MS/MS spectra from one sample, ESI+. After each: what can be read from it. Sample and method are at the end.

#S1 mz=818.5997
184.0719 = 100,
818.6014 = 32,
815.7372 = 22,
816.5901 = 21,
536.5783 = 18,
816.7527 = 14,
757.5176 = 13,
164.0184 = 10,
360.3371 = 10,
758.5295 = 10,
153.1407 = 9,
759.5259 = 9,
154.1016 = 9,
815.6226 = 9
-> A weak lead: PC O-40:7, C48H84NO7P, [M+H]+. Retention 687 s.

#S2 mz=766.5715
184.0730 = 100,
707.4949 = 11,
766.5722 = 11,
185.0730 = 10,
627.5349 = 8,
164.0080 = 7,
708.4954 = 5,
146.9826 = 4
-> Ion formula probably C44H81NO7P+. Retention 663 s.

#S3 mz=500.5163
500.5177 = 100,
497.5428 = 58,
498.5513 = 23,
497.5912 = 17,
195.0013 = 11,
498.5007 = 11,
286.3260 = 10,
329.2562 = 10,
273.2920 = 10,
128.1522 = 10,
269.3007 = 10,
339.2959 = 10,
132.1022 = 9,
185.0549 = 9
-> Fragments with one fitting formula: 132.1022 C6H14NO2+. Formula: undetermined. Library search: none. Retention 775 s.

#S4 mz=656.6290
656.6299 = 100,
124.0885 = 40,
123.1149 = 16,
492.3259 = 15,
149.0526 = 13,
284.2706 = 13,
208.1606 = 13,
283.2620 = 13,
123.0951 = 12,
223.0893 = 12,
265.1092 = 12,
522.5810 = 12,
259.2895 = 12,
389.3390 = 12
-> Ion formula probably C42H83NNaO2+. Another ion of the same compound would help confirm this. Retention 697 s.

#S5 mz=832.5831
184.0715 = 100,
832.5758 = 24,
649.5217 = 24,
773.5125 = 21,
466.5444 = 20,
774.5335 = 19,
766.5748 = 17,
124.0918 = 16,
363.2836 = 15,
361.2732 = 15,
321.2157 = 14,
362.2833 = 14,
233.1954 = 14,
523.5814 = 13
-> Mass differences fit C3H9N to 773.5125. A weak lead: PC 40:7, C48H82NO8P, [M+H]+. Retention 721 s.

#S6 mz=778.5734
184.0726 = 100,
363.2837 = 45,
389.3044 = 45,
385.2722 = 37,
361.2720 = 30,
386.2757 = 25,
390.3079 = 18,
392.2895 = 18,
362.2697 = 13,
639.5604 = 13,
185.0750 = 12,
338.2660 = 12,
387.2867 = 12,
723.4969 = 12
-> The ion is C45H81NO7P+. Likely class: Glycerophospholipids. A better scan would help confirm this. Retention 657 s.

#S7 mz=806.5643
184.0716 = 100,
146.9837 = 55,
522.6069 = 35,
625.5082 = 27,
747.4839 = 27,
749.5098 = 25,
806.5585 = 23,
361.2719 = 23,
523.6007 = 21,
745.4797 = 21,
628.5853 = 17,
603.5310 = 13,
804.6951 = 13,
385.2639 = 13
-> Probably PC 38:6, C46H80NO8P, as [M+H]+. Retention 739 s.

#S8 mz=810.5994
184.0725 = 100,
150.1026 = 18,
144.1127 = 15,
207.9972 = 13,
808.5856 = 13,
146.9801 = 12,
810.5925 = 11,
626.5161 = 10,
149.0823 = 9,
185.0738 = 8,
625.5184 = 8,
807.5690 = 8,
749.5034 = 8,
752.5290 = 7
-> Probably PC 38:4, C46H84NO8P, as [M+H]+. Retention 678 s.

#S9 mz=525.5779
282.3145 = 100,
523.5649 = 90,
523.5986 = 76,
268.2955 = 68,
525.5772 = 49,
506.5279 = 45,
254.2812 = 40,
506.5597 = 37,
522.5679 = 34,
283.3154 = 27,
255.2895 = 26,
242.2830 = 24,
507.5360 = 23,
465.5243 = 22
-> Formula: undetermined. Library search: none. Retention 672 s.

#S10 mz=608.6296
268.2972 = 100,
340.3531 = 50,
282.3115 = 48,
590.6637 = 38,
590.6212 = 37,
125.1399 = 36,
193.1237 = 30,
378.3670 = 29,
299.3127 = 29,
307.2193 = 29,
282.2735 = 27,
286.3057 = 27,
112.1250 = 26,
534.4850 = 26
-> Mass differences fit H2O to 590.6212. Ion formula probably C40H82NO2+. Much of the strong signal is not assigned to this ion. Retention 750 s.

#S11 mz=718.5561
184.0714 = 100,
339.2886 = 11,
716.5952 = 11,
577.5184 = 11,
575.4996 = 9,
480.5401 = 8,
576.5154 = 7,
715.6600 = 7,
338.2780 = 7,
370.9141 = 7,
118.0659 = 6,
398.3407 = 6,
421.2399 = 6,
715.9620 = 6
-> Formula: undetermined. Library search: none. Retention 750 s.

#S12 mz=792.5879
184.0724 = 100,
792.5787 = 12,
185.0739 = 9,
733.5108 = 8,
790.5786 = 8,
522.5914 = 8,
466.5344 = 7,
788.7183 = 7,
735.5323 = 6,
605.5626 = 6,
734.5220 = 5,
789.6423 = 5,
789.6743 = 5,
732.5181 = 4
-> A weak lead: PC O-38:6, C46H82NO7P, [M+H]+. Retention 728 s.

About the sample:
Organism or sample type: Homo sapiens
Mass spectrometer: maXis
Clinical group: cystic fibrosis
Material: cystic fibrosis sputum
Treatment: uncultured sputum
Study: WinCF pH Experiment Dec 2015
